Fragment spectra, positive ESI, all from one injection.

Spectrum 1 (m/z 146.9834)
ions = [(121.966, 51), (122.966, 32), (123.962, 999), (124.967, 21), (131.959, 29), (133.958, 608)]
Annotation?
Reads as inorganic or metal-containing ion. (p = 0.80). Retention 9.9 min.

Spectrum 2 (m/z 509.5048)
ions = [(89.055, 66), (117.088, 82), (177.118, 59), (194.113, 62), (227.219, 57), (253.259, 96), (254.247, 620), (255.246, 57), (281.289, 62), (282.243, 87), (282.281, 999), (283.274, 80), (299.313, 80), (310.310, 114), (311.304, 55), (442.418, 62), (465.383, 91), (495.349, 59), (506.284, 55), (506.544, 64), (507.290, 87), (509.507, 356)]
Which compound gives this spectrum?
Tentative composition C32H65N2O2+. A better scan would help confirm this. Retention 9.7 min.

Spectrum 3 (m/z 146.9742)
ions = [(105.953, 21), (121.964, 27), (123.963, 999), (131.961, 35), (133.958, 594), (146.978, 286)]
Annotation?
Reads as inorganic or metal-containing ion. (p = 0.80). Retention 9.9 min.

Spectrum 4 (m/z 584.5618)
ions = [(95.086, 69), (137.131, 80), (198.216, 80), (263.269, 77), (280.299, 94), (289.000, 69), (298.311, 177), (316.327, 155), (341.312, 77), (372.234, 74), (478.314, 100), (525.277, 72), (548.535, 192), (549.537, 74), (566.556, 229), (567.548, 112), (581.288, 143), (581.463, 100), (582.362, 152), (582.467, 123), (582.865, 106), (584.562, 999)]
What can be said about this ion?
Tentative composition C36H74NO4+. Retention 9.9 min.

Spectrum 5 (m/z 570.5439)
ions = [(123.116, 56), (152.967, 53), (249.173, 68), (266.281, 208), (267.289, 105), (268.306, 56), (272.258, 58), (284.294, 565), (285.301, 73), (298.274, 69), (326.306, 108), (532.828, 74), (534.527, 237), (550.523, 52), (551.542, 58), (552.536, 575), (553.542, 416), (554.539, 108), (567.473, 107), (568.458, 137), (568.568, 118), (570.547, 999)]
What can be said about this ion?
Peaks explained: 552.536 C35H70NO3+, 326.306 C20H40NO2+, 298.274 C18H36NO2+, 284.294 C18H38NO+. Likely the lipid Cer 35:0;O3 (C35H71NO4, [M+H]+). (p = 0.75). Retention 9.6 min.

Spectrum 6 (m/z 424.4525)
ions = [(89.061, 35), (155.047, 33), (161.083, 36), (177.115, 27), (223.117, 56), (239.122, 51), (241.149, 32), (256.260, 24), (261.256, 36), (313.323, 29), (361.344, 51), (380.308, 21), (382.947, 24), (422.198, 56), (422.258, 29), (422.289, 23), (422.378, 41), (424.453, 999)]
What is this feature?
Tentative composition C28H58NO+. A better scan would help confirm this. Retention 9.9 min.

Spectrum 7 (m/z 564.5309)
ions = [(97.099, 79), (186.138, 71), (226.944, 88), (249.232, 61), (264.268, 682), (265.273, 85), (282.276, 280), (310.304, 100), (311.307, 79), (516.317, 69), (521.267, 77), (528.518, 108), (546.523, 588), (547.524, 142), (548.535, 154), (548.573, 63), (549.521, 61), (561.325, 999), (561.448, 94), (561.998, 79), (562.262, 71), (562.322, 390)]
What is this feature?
Composition C36H70NO3+; not identified further. A better scan would help confirm this. Retention 10.0 min.

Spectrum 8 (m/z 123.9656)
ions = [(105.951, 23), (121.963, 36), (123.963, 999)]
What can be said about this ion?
Reads as inorganic or metal-containing ion. (p = 0.80). Retention 9.8 min.

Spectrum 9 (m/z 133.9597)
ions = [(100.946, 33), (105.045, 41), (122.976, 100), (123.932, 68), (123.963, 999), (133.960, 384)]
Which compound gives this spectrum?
Reads as inorganic or metal-containing ion. A better scan would help confirm this. (p = 0.72). Retention 9.9 min.

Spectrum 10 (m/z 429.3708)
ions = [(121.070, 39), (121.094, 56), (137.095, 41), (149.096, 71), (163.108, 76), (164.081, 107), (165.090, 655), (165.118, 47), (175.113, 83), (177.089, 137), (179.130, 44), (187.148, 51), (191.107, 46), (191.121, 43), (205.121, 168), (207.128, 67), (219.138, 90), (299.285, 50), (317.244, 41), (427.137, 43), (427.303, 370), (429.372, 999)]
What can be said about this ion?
Tentative composition C29H49O2+. (p = 0.59). Retention 9.7 min.

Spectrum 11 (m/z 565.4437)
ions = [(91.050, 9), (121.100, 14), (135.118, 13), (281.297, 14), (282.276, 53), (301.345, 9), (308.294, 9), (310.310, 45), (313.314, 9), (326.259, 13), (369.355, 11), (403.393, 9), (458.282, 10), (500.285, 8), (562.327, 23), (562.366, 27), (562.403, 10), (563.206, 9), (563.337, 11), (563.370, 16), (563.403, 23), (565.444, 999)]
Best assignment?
Losses from the precursor: C6H10O5 to 403.393. Tentative composition C32H62NaO6+. Another ion of the same compound would help confirm this. Retention 9.7 min.

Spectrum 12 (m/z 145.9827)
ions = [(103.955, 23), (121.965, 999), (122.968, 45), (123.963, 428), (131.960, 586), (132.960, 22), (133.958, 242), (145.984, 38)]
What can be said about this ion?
Reads as inorganic or metal-containing ion. (p = 0.80). Retention 9.9 min.

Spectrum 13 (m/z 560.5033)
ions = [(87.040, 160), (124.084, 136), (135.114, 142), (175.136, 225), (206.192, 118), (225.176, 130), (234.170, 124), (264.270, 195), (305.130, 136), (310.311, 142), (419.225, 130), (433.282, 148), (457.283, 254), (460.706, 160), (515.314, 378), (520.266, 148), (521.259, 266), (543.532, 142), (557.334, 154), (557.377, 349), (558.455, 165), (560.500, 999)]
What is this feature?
Tentative composition C36H66NO3+. A better scan would help confirm this. Retention 9.9 min.

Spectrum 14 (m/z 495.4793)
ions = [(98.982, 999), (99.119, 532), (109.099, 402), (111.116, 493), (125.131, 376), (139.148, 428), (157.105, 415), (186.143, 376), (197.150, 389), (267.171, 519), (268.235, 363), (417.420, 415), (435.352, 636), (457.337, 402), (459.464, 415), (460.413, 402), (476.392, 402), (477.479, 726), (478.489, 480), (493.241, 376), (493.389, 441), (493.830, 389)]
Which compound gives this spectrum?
Tentative composition C32H63O3+. A better scan would help confirm this. Retention 9.8 min.

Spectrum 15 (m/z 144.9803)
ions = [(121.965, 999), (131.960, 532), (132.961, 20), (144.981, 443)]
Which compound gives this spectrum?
Reads as inorganic or metal-containing ion. (p = 0.80). Retention 9.7 min.

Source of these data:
Organism: Homo sapiens
Acquired on: maXis impact HD
Material: stool (fecal swab)
Extract: 90% ethanol-water
Method: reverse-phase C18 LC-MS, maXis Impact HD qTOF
Dataset: American Gut Phase 1 - Metabolomics
MassIVE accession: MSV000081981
